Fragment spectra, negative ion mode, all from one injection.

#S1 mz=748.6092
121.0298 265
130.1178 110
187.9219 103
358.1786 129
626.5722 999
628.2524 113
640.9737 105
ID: Ranked ion formulas (unconfirmed): C45H82NO7- 0.78. Under C45H82NO7-: fragment formulas: 626.5722 C38H76NO5-, 121.0298 C7H5O2-. RT 16.0 min. CE 30.

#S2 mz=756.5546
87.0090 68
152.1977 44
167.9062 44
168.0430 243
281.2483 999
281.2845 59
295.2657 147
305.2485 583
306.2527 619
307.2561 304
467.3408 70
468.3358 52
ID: Probably PC 34:2, C42H80NO8P, as [M-H]-. Estimated probability 0.87. The spectrum may be mixed. RT 16.1 min. CE 30.
Assigned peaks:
- 87.0090 C3H3O3-
- 168.0430 C4H11NO4P-
- 281.2483 C18H33O2-
- 281.2845 C19H37O-
- 305.2485 C20H33O2-

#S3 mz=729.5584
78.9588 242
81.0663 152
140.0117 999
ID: Ranked ion formulas (unconfirmed): C45H78O5P- 0.13. The spectrum may be mixed. RT 16.3 min. CE 30.

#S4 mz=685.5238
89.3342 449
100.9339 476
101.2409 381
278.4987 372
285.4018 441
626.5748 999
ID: Best ion formula, uncertain: C39H73O9-. This ion alone may not settle the call. Some main peaks are unassigned, so the spectrum may be mixed. RT 16.3 min. CE 30.

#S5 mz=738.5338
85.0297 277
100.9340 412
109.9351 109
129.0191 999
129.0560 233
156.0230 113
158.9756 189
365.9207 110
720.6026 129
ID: No annotation. The spectrum may be mixed. RT 16.6 min. CE 30.

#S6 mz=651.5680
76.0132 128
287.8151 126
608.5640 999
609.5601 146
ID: Reads as inorganic or metal-containing ion. Estimated probability 0.65. RT 16.6 min. CE 30.

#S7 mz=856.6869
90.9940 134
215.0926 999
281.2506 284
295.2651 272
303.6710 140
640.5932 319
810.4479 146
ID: Probably HexCer 43:1;O4, C49H95NO10, as [M-H]-. Estimated probability 0.71. RT 16.7 min. CE 30.
Assigned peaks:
- 215.0926 C10H15O5-
- 295.2651 C19H35O2-

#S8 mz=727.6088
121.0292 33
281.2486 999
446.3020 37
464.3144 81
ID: Best ion formula, uncertain: C43H83O8-. This ion alone may not settle the call. Estimated probability 0.79. The spectrum may be mixed. RT 16.8 min. CE 30.
Assigned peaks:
- 281.2486 C18H33O2-

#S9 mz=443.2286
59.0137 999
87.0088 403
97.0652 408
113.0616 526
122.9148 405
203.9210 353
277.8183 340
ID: Best ion formula, uncertain: C22H35O9-. This ion alone may not settle the call. Estimated probability 0.82. The spectrum may be mixed. RT 16.8 min. CE 30.
Assigned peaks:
- 59.0137 C2H3O2-
- 87.0088 C3H3O3-
- 97.0652 C6H9O-
- 113.0616 C6H9O2-

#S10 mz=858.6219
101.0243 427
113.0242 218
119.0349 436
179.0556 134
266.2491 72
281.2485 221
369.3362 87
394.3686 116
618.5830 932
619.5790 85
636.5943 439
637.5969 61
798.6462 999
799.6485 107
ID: Unassigned. The spectrum may be mixed. RT 16.8 min. CE 30.

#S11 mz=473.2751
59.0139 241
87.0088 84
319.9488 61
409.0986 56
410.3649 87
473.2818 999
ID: Unknown. The spectrum may be mixed. RT 16.9 min. CE 30.

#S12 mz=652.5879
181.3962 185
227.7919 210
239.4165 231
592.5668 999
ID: Best ion formula, uncertain: C40H78NO5-. A better scan would help confirm this. Estimated probability 0.70. RT 17.0 min. CE 30.
Assigned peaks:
- 592.5668 C38H74NO3- (loss of C2H4O2)

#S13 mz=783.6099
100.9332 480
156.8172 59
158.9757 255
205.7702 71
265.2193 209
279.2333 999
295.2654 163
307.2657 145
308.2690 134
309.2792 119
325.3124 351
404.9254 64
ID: Best ion formula, uncertain: C45H85NO7P-. What was isolated is the M+1 isotope of that ion. RT 17.0 min. CE 30.

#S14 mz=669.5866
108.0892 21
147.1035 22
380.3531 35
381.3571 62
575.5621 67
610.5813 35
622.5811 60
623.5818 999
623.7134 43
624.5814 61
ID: Composition C40H78NO6-; not identified further. What was isolated is the M+1 isotope of that ion. RT 17.2 min. CE 30.

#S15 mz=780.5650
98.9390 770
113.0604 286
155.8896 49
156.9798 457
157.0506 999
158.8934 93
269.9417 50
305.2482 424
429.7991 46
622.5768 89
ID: No annotation. RT 17.2 min. CE 30.

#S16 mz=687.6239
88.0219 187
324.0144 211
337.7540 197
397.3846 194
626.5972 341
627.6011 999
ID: Reads as inorganic or metal-containing ion. Estimated probability 0.65. RT 17.2 min. CE 30.

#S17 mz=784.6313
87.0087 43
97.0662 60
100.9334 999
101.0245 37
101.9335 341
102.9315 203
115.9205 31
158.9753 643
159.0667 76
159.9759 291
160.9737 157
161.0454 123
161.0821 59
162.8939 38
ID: No annotation. The spectrum may be mixed. RT 17.2 min. CE 30.

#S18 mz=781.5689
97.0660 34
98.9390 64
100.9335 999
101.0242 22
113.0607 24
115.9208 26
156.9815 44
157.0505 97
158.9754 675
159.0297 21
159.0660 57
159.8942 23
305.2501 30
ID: Not annotated. RT 17.2 min. CE 30.

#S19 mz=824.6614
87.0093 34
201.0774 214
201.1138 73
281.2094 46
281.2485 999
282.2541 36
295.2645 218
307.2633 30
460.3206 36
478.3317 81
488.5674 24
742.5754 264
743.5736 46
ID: Best ion formula, uncertain: C48H90NO9-. This ion alone may not settle the call. Estimated probability 0.69. The spectrum may be mixed. RT 17.3 min. CE 30.
Assigned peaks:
- 201.0774 C9H13O5-
- 201.1138 C10H17O4-
- 281.2485 C18H33O2-
- 295.2645 C19H35O2-
- 742.5754 C46H78O7-•

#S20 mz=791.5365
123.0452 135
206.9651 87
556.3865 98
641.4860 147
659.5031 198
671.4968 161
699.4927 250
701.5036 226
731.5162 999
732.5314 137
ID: Losses from the precursor: C2H4O2 to 731.5162. RT 17.3 min. CE 30.

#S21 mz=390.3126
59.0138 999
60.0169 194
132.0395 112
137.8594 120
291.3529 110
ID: Ranked ion formulas (unconfirmed): C23H40N3O2- 0.09. RT 17.3 min. CE 30.

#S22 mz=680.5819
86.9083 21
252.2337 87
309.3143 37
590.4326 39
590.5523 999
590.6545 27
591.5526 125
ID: Best ion formula, uncertain: C41H78NO6-. This ion alone may not settle the call. Estimated probability 0.57. The spectrum may be mixed. RT 17.4 min. CE 30.
Assigned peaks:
- 252.2337 C16H30NO-
- 590.5523 C38H72NO3- (loss of C3H6O3)

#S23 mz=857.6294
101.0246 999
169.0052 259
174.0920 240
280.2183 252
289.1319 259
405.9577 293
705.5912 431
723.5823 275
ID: No confident match or formula. RT 17.4 min. CE 30.

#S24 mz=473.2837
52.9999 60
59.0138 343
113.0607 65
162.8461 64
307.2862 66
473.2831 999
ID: Unknown. The spectrum may be mixed. RT 17.5 min. CE 30.

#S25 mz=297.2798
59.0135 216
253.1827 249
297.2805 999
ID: Best ion formula, uncertain: C19H37O2-. A better scan would help confirm this. The spectrum may be mixed. RT 17.6 min. CE 30.

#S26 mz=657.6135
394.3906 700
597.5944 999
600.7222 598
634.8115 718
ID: Reads as inorganic or metal-containing ion. Estimated probability 0.65. The spectrum may be mixed. RT 17.7 min. CE 30.

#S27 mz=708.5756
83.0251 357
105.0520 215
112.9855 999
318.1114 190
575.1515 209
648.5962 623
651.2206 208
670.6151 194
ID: Composition C40H77F3NO5-; not identified further. This ion alone may not settle the call. RT 17.7 min. CE 30.

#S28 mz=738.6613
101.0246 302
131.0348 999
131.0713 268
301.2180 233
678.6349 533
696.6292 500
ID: Best ion formula, uncertain: C45H88NO6-. Estimated probability 0.57. The spectrum may be mixed. RT 17.8 min. CE 30.
Assigned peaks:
- 101.0246 C4H5O3-
- 131.0348 C5H7O4-
- 131.0713 C6H11O3-
- 301.2180 C20H29O2-

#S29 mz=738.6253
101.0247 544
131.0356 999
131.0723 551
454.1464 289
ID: Best ion formula, uncertain: C44H84NO7-. This ion alone may not settle the call. Estimated probability 0.88. RT 17.8 min. CE 30.
Assigned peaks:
- 101.0247 C4H5O3-
- 131.0356 C5H7O4-
- 131.0723 C6H11O3-

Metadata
Species: Caenorhabditis elegans
Instrument: Thermo Orbitrap ID-X Tribrid
This injection: time: day 1 adult; method: negative mode lipidomics, C18; genotype: wild type; medium: NGM plates with OP50, 51 mM NaCl; material: whole worms (day 1 adults); sample source: C.Elegans tissue
Dataset: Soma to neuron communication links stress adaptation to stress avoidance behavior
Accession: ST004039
